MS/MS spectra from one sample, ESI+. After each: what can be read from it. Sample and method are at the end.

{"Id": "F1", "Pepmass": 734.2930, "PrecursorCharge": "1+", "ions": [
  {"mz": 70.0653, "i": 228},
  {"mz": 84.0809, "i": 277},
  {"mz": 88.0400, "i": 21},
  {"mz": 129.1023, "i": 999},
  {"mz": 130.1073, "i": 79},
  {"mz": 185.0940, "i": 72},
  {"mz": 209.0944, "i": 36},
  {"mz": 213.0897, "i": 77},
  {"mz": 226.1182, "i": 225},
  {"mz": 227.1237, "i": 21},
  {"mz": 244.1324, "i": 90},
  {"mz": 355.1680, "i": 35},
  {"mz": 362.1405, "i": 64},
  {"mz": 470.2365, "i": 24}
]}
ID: Low-mass fragments fit 84.0809 C5H10N+, 70.0653 C4H8N+. Retention 1.6 min.

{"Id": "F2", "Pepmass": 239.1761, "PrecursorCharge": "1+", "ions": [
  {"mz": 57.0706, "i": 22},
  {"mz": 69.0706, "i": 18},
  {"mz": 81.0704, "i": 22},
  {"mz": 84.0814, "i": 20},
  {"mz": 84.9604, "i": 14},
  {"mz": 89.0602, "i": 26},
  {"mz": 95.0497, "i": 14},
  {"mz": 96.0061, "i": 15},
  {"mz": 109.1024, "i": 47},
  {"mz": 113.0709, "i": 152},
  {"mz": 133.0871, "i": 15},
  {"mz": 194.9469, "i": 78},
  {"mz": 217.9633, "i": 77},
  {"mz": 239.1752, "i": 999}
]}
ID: Low-mass fragments fit 113.0709 C5H9N2O+, 109.1024 C8H13+, 89.0602 C4H9O2+, 84.0814 C5H10N+, 81.0704 C6H9+, 69.0706 C5H9+, 57.0706 C4H9+. Retention 1.7 min.

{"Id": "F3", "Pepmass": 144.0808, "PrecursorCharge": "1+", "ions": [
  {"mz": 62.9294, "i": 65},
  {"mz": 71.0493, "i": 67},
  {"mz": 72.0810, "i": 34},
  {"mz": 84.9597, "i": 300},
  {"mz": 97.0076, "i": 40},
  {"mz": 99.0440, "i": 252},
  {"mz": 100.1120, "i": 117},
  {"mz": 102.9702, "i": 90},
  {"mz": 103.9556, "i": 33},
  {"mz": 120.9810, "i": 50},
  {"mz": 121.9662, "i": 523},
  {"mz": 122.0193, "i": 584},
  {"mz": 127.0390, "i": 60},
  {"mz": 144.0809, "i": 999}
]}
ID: Best ion formula, uncertain: C10H10N+. This spectrum alone may not be enough to confirm it. Some main peaks are unassigned, so the spectrum may be mixed. Retention 1.7 min.

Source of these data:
Species: Mus musculus
Acquired on: Q-Exactive
Preparation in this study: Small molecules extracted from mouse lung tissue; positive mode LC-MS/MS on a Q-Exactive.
Setting: On counter
Medium: high-fat diet
Time: 6 weeks
Latitude and longitude as deposited: 32.84 N, 117.26 W
Method: positive mode LC-MS/MS, Q-Exactive
Treatment: air control
Genotype: LDLR knockout
Material: lung tissue
Dataset: Mouse Lung Tissue Extract
